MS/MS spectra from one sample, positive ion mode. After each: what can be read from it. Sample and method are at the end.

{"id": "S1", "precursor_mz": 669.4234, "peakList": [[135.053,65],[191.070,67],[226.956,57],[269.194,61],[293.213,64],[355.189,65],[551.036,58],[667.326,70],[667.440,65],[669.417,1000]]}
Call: Best ion formula, uncertain: C34H62NaO11+. This ion alone may not settle the call. Elutes at 6.1 min.

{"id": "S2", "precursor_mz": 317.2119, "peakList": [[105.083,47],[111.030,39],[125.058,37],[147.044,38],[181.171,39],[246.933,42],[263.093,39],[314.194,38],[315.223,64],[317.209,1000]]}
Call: Best ion formula, uncertain: C20H29O3+. This scan alone may not settle the call. Elutes at 6.2 min.

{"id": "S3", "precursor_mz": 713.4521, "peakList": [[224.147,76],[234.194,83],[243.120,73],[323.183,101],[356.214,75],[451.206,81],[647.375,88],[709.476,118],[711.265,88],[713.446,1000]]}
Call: Best ion formula, uncertain: C36H66NaO12+. This ion alone may not settle the call. Elutes at 6.1 min.

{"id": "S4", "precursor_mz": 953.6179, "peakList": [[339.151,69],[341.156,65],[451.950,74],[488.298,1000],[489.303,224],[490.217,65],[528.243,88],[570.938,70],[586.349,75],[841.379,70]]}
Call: Composition C52H86N2NaO12+; not identified further. This scan alone may not settle the call. Elutes at 3.3 min.
Chance of each structure for C26H43NO6 [2M+Na]+: glycocholic acid, CC(CCC(=O)NCC(=O)O)C1CCC2C3C(O)CC4CC(O)CCC4(C)C3CC(O)C12C (0.21); glycohyocholic acid, CC(CCC(=O)NCC(=O)O)C1CCC2C3C(O)C(O)C4CC(O)CCC4(C)C3CCC12C (0.08); other (0.71)

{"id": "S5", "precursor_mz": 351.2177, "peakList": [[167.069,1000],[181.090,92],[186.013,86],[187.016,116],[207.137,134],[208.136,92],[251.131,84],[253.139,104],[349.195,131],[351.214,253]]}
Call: Best ion formula, uncertain: C20H31O5+. Elutes at 5.1 min.
Fragment ions: 167.069 = C9H11O3+; 207.137 = C13H19O2+; 351.214 = precursor

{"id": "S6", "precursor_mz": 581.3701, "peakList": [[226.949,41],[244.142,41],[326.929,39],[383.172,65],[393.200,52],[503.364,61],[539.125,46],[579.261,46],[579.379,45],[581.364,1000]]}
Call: Composition C30H54NaO9+; not identified further. This ion alone may not settle the call. Elutes at 6.1 min.

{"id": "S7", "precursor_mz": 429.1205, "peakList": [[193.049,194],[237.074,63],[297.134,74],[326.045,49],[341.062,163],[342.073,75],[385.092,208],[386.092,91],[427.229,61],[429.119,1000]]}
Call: Best ion formula, uncertain: C22H21O9+. This scan alone may not settle the call. Elutes at 4.3 min.

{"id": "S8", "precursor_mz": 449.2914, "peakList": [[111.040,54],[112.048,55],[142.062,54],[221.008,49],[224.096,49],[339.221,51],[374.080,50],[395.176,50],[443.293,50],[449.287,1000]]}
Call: Best ion formula, uncertain: C24H42NaO6+. This ion alone may not settle the call. Elutes at 6.2 min.

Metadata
Sample origin: Cyanobacteria
Mass spectrometer: maXis
Preparation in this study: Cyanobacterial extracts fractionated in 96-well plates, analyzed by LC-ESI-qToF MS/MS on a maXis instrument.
Sample: method: LC-ESI-qToF MS/MS, maXis
Title: Cyanobacteria
Repository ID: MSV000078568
